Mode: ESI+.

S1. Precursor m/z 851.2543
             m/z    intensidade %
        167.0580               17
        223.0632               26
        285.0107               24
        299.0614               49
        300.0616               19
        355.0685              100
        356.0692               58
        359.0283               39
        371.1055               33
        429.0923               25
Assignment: Reads as siloxane background ion. Eluted at 973 s.

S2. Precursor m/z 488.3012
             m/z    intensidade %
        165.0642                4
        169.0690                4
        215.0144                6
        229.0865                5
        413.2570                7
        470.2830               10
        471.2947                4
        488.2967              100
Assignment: Ion formula probably C26H43NNaO6+. A better scan would help confirm this. Eluted at 240 s.

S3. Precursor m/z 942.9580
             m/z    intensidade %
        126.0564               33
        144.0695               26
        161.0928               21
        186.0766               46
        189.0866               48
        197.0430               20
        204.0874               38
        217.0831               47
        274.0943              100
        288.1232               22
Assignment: No confident match or formula. Eluted at 251 s.

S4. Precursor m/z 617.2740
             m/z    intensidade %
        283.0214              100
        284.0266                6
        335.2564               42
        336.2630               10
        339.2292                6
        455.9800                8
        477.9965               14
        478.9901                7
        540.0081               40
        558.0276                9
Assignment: Ion C27H47NaO12P+, likely [M+Na]+ of C27H47O12P; structure open. Class: Glycerophospholipids. Eluted at 320 s.
Peaks:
- 335.2564 C19H36NaO3+

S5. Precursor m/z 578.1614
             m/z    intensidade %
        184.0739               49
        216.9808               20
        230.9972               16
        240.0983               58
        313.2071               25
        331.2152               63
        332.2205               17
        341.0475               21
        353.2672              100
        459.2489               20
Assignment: No annotation. Eluted at 411 s.

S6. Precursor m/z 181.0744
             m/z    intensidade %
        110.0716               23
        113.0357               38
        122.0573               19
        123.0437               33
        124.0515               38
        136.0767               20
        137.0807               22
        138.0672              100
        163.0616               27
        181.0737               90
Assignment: [M+H]+ of C7H8N4O2, probably Theobromine, Cn1cnc2c1c(=O)[nH]c(=O)n2C. Class: Imidazopyrimidines. Eluted at 33 s.
Structure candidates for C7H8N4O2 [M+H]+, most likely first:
- Theobromine, Cn1cnc2c1c(=O)[nH]c(=O)n2C (86%)
- something else (14%)
Peaks:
- 181.0737 C7H9N4O2+ (precursor)
- 163.0616 C7H7N4O+
- 138.0672 C6H8N3O+
- 124.0515 C5H6N3O+
- 113.0357 C4H5N2O2+
- 110.0716 C5H8N3+

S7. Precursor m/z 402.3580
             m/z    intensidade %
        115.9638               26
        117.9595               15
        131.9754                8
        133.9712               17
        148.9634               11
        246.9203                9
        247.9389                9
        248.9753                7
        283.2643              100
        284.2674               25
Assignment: Ion formula probably C23H48NO4+. Eluted at 484 s.
Peaks:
- 283.2643 C18H35O2+

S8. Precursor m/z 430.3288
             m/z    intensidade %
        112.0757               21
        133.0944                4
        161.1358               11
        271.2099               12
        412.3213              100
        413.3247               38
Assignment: Ion C27H44NO3+, likely [M+H]+ of C27H43NO3; structure open. A better scan would help confirm this. Eluted at 236 s.
Peaks:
- 412.3213 C27H42NO2+
- 112.0757 C6H10NO+

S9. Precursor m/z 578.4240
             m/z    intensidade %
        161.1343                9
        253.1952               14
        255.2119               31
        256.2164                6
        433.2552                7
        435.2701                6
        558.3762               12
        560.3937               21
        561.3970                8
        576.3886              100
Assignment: Small ions: 161.1343 C12H17+. Eluted at 162 s.

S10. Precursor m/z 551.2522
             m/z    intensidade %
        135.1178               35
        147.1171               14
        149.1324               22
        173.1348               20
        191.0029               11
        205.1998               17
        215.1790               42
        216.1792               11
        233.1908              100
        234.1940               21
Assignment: Tentatively the lipid SQMG 16:3 (C25H42O11S, [M+H]+). Eluted at 295 s.
Peaks:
- 233.1908 C16H25O+
- 215.1790 C16H23+
- 191.0029 C6H7O5S+
- 173.1348 C13H17+
- 149.1324 C11H17+
- 147.1171 C11H15+
- 135.1178 C10H15+

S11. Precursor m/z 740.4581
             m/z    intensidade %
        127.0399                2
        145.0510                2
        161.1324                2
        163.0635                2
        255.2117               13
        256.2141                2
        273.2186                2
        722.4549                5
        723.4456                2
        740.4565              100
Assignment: Ion C39H66NO12+, likely [M+H]+ of C39H65NO12; structure open. Class: Steroids and steroid derivatives. Eluted at 175 s.
Structure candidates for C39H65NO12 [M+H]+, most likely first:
- gamma-Tomatine, CC1CCC2(NC1)OC1CC3C4CCC5CC(OC6OC(CO)C(OC7OC(CO)C(O)C(O)C7O)C(O)C6O)CCC5(C)C4CCC3(C)C1C2C (30%)
- CC1CCC2(NC1)OC1CC3C4CCC5CC(OC6OC(CO)C(O)C(O)C6OC6OC(CO)C(O)C(O)C6O)CCC5(C)C4CCC3(C)C1C2C (in silico) (4%)
- something else (66%)
Peaks:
- 740.4565 C39H66NO12+ (precursor)
- 722.4549 C39H64NO11+
- 255.2117 C19H27+
- 161.1324 C12H17+
- 145.0510 C6H9O4+
- 127.0399 C6H7O3+

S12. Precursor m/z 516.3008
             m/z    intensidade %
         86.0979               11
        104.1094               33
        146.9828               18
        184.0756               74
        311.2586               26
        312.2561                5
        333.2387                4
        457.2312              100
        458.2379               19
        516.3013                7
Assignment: Losses from the precursor: C3H9N to 457.2312. Small ions: 86.0979 C5H12N+. Eluted at 370 s.

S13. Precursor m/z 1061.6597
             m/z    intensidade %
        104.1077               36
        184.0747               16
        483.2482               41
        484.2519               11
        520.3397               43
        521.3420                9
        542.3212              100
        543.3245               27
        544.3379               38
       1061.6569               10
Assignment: Ion formula probably C52H100N2NaO14P2+. Much of the strong signal is not assigned to this ion. Eluted at 398 s.

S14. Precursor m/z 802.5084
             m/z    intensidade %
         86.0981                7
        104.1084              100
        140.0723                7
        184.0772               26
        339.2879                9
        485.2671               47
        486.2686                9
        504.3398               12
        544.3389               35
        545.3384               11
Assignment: Small ions: 140.0723 C7H10NO2+, 104.1084 C5H14NO+, 86.0981 C5H12N+. Commonly read as 104.1084 (choline), though other structures fit. Eluted at 449 s.

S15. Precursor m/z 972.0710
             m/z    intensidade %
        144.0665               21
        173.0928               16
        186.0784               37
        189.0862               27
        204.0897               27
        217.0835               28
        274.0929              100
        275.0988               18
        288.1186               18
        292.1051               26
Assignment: Small ions: 144.0665 C6H10NO3+. Eluted at 251 s.

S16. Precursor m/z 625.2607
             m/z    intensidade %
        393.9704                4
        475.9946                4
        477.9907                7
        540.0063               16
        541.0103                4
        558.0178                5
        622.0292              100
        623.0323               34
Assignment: Ion formula probably C36H37N2O8+. Much of the strong signal is not assigned to this ion. Eluted at 383 s.

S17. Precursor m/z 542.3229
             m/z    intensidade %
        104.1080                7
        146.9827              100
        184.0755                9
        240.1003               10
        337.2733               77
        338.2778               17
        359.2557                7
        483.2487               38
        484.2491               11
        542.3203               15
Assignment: Ion C26H50NNaO7P+, likely [M+Na]+ of C26H50NO7P; structure open. Class: Glycerophospholipids. Eluted at 385 s.
Peaks:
- 542.3203 C26H50NNaO7P+ (precursor)
- 483.2487 C23H41NaO7P+
- 359.2557 C21H36NaO3+
- 146.9827 C2H5NaO4P+
- 104.1080 C5H14NO+

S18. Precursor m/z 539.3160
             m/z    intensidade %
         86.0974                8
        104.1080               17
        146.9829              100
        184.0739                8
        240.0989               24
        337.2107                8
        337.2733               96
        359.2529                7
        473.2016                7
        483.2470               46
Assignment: Small ions: 104.1080 C5H14NO+, 86.0974 C5H12N+. Commonly read as 104.1080 (choline), though other structures fit. Eluted at 386 s.

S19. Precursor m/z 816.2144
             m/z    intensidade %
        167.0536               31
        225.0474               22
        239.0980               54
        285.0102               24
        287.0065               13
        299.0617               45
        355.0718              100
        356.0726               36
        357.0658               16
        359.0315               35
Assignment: Reads as siloxane background ion. Eluted at 974 s.

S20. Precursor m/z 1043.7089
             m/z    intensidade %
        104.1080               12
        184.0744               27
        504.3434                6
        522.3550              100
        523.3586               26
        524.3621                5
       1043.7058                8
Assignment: The ion is C52H105N2O14P2+. Much of the strong signal is not assigned to this ion. Eluted at 448 s.

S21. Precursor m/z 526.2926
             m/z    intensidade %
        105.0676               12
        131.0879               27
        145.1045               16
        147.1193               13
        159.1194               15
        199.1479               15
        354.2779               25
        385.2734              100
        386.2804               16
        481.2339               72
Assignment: Ion formula probably C27H45NO7P+. Eluted at 394 s.

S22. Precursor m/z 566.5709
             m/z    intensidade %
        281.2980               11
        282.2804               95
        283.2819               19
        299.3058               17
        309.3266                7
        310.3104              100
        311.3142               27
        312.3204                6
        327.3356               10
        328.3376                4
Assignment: [M+H]+ of C36H72N2O2; probably N-[2-(hexadecanoylamino)ethyl]octadecanamide, CCCCCCCCCCCCCCCCCC(=O)NCCNC(=O)CCCCCCCCCCCCCCC or a near isomer. Class: Fatty Acyls. The selected precursor is its M+1 isotope peak. Eluted at 896 s.

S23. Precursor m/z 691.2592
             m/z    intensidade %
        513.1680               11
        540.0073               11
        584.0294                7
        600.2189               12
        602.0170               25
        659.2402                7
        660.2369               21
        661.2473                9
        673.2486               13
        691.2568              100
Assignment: Ion formula probably C32H44NaO15+. Eluted at 296 s.

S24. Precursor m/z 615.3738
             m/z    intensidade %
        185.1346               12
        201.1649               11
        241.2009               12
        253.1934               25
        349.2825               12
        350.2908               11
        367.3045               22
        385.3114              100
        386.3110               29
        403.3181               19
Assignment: The ion is C32H55O11+. A better scan would help confirm this. Eluted at 233 s.

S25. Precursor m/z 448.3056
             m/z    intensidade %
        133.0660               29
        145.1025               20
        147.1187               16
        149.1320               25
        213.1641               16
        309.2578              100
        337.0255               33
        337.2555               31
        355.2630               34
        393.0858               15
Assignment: Ion C26H42NO5+, likely [M+H]+ of C26H41NO5; structure open. Class: Steroids and steroid derivatives. Eluted at 269 s.
Structure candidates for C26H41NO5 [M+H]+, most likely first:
- CC(CCC(=O)NCC(=O)O)C1CCC2C3CCC4CC(O)CCC4(C)C3CC(=O)C12C (in silico) (12%)
- something else (88%)
Peaks:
- 355.2630 C24H35O2+
- 337.2555 C24H33O+
- 309.2578 C23H33+
- 213.1641 C16H21+
- 147.1187 C11H15+
- 145.1025 C11H13+
- 133.0660 C9H9O+

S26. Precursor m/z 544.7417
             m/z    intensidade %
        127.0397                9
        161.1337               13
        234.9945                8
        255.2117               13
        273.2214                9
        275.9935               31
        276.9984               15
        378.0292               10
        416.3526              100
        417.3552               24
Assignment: Small ions: 161.1337 C12H17+. Eluted at 169 s.

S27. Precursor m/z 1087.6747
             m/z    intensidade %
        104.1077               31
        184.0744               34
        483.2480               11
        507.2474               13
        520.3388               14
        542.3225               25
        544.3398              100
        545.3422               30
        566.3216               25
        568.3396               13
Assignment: The ion is C56H101N2O14P2+. Much of the strong signal is not assigned to this ion. Eluted at 400 s.

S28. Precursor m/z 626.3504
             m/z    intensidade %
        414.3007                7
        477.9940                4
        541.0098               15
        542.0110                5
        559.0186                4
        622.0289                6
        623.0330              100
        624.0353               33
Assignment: Ion formula probably C32H52NO11+. A better scan would help confirm this. Much of the strong signal is not assigned to this ion. Eluted at 238 s.

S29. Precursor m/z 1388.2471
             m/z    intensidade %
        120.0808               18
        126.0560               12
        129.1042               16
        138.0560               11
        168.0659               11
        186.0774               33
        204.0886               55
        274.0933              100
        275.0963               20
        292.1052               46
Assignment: Small ions: 129.1042 C6H13N2O+. Eluted at 250 s.

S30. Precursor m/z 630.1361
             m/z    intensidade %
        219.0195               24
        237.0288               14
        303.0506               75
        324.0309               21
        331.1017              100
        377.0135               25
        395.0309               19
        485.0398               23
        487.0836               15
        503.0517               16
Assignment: Candidate ion formulas, none certain: C25H28NO18+ (score 0.13, explains 100%). Eluted at 60 s.

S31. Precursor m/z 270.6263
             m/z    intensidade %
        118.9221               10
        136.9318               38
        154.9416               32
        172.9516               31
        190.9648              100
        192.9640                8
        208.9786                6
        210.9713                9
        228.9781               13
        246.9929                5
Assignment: Reads as inorganic or metal-containing ion. Eluted at 396 s.

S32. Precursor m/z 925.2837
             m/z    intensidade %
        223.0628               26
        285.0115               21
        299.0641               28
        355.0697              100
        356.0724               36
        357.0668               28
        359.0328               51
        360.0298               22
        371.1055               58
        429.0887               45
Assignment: Reads as siloxane background ion. Eluted at 1020 s.

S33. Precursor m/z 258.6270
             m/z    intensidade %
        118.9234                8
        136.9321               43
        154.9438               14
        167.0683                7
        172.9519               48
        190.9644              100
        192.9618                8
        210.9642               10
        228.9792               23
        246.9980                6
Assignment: Reads as inorganic or metal-containing ion. Eluted at 394 s.

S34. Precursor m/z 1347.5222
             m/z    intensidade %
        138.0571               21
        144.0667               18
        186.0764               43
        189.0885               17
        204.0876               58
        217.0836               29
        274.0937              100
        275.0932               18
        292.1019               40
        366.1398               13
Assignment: Small ions: 144.0667 C6H10NO3+, 138.0571 C7H8NO2+. Eluted at 254 s.

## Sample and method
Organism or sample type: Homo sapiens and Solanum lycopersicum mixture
Instrument: maXis
Study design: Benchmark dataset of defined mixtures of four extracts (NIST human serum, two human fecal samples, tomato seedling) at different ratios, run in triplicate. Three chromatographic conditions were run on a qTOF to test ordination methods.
Extract: 70/30 methanol/water, SPE Oasis HLB
Serum percent: 75
Material: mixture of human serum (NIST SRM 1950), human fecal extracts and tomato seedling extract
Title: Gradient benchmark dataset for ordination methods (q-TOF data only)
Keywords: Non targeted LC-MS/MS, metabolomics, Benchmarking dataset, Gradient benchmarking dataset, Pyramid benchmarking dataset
